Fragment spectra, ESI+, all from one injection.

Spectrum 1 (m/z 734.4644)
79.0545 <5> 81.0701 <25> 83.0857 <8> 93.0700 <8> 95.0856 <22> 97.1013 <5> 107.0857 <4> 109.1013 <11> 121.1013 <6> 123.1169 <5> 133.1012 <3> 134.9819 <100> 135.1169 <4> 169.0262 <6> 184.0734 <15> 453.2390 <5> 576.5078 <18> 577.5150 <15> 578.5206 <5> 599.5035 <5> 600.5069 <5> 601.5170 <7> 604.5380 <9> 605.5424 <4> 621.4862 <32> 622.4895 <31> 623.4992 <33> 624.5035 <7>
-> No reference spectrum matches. No formula scored well. Fragments with one fitting formula: 109.1013 C8H13+, 95.0856 C7H11+, 81.0701 C6H9+. Elutes at 5.8 min.

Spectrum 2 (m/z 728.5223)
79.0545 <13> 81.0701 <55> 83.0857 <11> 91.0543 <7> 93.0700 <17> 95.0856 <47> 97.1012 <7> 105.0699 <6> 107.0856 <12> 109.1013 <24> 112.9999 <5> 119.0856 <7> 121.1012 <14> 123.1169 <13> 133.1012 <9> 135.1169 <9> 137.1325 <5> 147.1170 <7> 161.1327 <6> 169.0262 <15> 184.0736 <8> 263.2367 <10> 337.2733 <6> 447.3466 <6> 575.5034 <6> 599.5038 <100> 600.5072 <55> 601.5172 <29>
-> Likely CCCCCC=CCC=CCCCCCCCC(=O)OCC(COP(=O)(O)OC)OC(=O)CCCCCCCC=CCC=CCCCCC or a close isomer (C40H71O8P, [M+NH4]+). Estimated probability 0.72. Elutes at 5.6 min.
Ranked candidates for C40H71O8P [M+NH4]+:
- CCCCCC=CCC=CCCCCCCCC(=O)OCC(COP(=O)(O)OC)OC(=O)CCCCCCCC=CCC=CCCCCC (0.72)
- CCC=CCC=CCC=CCCCCCCCCCC(=O)OC(COC(=O)CCCCCCCC=CCCCCCC)COP(=O)(O)OC (0.03)
- none of these (0.25)

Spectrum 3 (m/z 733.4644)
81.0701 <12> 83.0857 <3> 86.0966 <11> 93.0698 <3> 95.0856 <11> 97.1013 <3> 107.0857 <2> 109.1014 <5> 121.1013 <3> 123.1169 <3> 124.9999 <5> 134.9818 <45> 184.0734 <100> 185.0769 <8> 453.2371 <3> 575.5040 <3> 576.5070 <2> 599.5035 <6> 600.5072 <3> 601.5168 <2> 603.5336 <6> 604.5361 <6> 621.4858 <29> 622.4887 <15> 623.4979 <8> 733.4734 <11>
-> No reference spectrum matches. No formula scored well. Fragments with one fitting formula: 95.0856 C7H11+, 86.0966 C5H12N+, 81.0701 C6H9+. Elutes at 5.5 min.

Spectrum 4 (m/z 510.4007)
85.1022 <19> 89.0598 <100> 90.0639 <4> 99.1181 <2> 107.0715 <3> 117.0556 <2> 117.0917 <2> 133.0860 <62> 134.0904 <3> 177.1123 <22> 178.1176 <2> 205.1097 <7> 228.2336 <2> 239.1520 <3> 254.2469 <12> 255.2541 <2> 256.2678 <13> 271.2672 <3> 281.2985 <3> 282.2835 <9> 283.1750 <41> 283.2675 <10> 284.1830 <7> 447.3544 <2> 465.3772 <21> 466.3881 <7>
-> C26H56NO8+; most likely C26H52O8 as [M+NH4]+. No structure assigned. Estimated probability 0.73. Elutes at 5.7 min.

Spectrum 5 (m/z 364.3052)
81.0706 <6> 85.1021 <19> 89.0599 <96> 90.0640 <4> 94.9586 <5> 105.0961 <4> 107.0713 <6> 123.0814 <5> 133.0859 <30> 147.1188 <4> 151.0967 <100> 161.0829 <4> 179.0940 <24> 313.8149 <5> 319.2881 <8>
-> Tentatively 2-[2-(2-dodecoxyethoxy)ethoxy]ethyl formate, CCCCCCCCCCCCOCCOCCOCCOC=O or a related isomer (C19H38O5, [M+NH4]+). Estimated probability 0.60. Elutes at 5.7 min.
Ranked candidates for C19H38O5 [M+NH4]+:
- 2-[2-(2-dodecoxyethoxy)ethoxy]ethyl formate, CCCCCCCCCCCCOCCOCCOCCOC=O (0.60)
- none of these (0.40)

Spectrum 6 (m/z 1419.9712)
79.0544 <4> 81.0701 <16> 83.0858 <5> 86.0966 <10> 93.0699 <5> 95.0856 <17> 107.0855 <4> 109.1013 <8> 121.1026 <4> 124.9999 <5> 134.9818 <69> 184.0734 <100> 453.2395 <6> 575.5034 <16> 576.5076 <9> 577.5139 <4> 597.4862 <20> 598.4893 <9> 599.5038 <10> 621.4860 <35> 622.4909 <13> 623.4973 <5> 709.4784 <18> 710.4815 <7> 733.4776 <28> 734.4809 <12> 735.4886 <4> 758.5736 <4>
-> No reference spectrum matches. No formula scored well. Fragments with one fitting formula: 95.0856 C7H11+, 86.0966 C5H12N+, 81.0701 C6H9+. Elutes at 5.8 min.

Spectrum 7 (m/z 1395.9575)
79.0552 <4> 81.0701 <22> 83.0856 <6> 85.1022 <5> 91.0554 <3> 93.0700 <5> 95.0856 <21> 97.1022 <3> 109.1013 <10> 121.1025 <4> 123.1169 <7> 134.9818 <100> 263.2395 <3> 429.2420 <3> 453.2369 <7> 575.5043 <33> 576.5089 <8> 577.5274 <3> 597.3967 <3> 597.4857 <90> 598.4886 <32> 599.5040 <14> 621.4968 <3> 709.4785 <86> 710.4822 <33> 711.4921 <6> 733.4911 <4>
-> Ion formula probably C76H142NaO16P2+. This ion alone may not settle the call. Some main peaks are unassigned, so the spectrum may be mixed. Elutes at 5.8 min.

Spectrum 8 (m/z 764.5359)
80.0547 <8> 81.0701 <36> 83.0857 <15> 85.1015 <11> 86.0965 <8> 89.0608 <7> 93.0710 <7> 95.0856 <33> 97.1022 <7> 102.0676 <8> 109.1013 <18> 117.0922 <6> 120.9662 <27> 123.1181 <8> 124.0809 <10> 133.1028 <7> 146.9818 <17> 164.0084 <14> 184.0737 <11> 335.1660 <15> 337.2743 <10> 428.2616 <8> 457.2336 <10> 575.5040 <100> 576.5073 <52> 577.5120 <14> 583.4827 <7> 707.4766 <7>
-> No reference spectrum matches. No formula scored well. Fragments with one fitting formula: 109.1013 C8H13+, 95.0856 C7H11+, 81.0701 C6H9+. Elutes at 5.4 min.

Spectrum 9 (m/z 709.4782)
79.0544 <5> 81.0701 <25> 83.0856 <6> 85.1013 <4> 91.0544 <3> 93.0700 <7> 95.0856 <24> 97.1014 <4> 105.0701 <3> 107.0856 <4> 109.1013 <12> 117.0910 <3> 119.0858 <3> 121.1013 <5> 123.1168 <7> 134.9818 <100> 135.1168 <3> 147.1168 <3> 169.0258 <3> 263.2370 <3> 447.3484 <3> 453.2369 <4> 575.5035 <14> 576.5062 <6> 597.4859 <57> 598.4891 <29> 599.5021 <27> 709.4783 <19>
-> Fragment formulas: 599.5021 C37H68NaO4+, 134.9818 CH5NaO4P+, 81.0701 C6H9+. Tentatively CCCCCC=CCC=CCCCCCCCCCC(=O)OC(COC(=O)CCCCCCCCCCCCC)COP(=O)(O)OC or a related isomer (C38H71O8P, [M+Na]+). Class: Glycerophospholipids. Estimated probability 0.52. Elutes at 5.7 min.
Ranked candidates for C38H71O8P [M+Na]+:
- CCCCCC=CCC=CCCCCCCCC(=O)OC(COC(=O)CCCCCCCCCCCCCCC)COP(=O)(O)OC (0.21)
- CCCC=CCC=CCCCCCCCC(=O)OC(COC(=O)CCCCCCCCCCCCCCCCC)COP(=O)(O)OC (0.04)
- CCCCCC=CCC=CCCCCCCCCCC(=O)OC(COC(=O)CCCCCCCCCCCCC)COP(=O)(O)OC (0.03)
- CCCCCCC=CCC=CCCCCCCCC(=O)OC(COC(=O)CCCCCCCCCCCCCC)COP(=O)(O)OC (0.03)
- none of these (0.69)

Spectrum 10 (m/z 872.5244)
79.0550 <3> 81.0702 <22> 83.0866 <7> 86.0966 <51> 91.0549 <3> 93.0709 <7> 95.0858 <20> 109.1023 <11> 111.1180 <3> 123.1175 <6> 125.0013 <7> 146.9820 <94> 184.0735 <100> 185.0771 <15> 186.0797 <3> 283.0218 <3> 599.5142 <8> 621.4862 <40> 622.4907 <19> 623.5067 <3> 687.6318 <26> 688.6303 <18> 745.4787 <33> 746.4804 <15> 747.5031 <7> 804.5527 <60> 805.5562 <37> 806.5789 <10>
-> Ion formula probably C43H80NNaO13P+. This ion alone may not settle the call. Estimated probability 0.90. Elutes at 5.3 min.

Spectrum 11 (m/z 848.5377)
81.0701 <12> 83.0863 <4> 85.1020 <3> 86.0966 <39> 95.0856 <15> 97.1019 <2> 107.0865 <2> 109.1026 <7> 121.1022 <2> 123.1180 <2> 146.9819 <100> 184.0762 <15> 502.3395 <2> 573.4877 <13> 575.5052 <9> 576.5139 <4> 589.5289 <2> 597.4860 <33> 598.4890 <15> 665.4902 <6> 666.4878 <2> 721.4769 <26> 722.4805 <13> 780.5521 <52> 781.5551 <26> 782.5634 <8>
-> Ion formula probably C45H80NNaO10P+. This ion alone may not settle the call. Estimated probability 0.82. Elutes at 5.5 min.

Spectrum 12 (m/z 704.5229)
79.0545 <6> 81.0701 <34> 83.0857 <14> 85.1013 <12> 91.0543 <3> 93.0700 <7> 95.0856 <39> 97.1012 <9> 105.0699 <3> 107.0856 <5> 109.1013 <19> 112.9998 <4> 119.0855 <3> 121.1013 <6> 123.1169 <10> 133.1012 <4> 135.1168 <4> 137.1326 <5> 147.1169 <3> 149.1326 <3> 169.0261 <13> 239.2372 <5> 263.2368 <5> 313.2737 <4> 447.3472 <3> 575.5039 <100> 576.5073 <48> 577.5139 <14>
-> Assigned ions: 575.5039 C37H67O4+, 109.1013 C8H13+, 95.0856 C7H11+, 81.0701 C6H9+. C38H75NO8P+; most likely C38H71O8P as [M+NH4]+. No structure assigned. Class: Glycerophospholipids. Estimated probability 0.97. Elutes at 5.6 min.
Ranked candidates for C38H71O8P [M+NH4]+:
- CCCCCC=CCC=CCCCCCCCC(=O)OC(COC(=O)CCCCCCCCCCCCCCC)COP(=O)(O)OC (0.30)
- CCCCCC=CCC=CCCCCCCCC(=O)OCC(COP(=O)(O)OC)OC(=O)CCCCCCCCCCCCCCC (in silico) (0.04)
- none of these (0.66)

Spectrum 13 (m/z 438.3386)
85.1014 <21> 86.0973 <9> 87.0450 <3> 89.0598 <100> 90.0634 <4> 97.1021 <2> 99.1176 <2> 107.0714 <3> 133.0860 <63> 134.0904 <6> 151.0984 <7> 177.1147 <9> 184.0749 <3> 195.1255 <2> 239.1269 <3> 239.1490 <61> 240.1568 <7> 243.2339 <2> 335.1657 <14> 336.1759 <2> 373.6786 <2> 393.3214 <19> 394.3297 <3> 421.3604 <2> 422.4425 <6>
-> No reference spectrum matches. No formula scored well. Fragments with one fitting formula: 89.0598 C4H9O2+, 86.0973 C5H12N+, 85.1014 C6H13+. Commonly read as 89.0598 (polyethylene glycol unit), though other structures fit. Elutes at 5.6 min.

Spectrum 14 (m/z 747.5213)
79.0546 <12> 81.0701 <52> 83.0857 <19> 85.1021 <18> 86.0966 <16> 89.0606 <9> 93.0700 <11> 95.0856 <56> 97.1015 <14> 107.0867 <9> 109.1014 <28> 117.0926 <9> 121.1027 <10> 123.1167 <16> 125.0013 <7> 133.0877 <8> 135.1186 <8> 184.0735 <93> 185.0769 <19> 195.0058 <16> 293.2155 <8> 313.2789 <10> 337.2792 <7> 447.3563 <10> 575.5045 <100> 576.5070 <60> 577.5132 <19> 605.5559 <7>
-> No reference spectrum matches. No formula scored well. Fragments with one fitting formula: 109.1014 C8H13+, 95.0856 C7H11+, 81.0701 C6H9+. Elutes at 5.5 min.

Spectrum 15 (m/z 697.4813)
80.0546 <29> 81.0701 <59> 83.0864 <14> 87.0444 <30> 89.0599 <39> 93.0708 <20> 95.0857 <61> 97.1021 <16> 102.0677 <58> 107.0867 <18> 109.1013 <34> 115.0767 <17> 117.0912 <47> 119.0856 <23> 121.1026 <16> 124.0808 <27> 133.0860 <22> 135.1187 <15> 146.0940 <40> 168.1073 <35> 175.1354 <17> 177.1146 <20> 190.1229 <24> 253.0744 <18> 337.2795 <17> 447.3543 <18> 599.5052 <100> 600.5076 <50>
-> A weak lead: PA 36:4, C39H69O8P, [M+H]+. This scan alone may not settle the call. Estimated probability 0.52. Elutes at 5.8 min.

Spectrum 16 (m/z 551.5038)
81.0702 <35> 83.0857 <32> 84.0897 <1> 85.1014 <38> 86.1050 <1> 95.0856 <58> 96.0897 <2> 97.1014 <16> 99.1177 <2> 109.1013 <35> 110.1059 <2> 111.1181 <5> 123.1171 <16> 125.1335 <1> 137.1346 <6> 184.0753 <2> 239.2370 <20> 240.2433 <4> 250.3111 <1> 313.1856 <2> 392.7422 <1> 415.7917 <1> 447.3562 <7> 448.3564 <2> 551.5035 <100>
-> Ion formula probably C35H67O4+. Elutes at 5.4 min.

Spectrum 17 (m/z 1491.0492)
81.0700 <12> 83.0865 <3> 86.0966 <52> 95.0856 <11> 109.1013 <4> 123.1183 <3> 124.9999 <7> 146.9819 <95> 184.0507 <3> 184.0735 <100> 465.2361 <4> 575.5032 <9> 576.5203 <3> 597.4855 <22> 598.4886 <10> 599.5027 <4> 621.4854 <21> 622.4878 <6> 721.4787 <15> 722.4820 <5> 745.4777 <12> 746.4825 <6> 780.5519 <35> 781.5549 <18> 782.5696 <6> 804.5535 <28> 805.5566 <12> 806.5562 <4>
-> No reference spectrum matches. No formula scored well. Fragments with one fitting formula: 95.0856 C7H11+, 86.0966 C5H12N+, 81.0700 C6H9+. Elutes at 5.6 min.

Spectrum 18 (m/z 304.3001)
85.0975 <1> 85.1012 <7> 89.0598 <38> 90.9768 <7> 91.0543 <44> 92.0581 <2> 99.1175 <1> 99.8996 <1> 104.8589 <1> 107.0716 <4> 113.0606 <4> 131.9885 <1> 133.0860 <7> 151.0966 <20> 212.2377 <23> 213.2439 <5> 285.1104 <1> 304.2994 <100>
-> [M]+ of C21H38N: Benzododecinium, CCCCCCCCCCCC[N+](C)(C)Cc1ccccc1, or an isomer much like it. Elutes at 5.3 min.

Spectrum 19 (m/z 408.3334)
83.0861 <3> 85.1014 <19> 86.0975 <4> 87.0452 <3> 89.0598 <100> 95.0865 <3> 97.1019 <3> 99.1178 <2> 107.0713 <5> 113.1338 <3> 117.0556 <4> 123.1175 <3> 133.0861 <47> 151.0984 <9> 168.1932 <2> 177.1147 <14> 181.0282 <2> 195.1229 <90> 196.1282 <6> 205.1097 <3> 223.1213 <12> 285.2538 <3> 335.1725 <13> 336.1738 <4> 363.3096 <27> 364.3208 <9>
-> Tentatively 2-[2-[2-(2-dodecoxyethoxy)ethoxy]ethoxy]ethyl formate, CCCCCCCCCCCCOCCOCCOCCOCCOC=O or a related isomer (C21H42O6, [M+NH4]+). Estimated probability 0.55. Elutes at 5.7 min.
Ranked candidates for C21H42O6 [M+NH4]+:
- 2-[2-[2-(2-dodecoxyethoxy)ethoxy]ethoxy]ethyl formate, CCCCCCCCCCCCOCCOCCOCCOCCOC=O (0.55)
- none of these (0.45)

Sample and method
Sample origin: Zea mays with Bacillus subtilis
Acquired on: Q-Exactive
Preparation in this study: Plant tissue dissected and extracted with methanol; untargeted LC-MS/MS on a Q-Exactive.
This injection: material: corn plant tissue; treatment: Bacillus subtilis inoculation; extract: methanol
Project: Corn-Bacillus Interaction V
MassIVE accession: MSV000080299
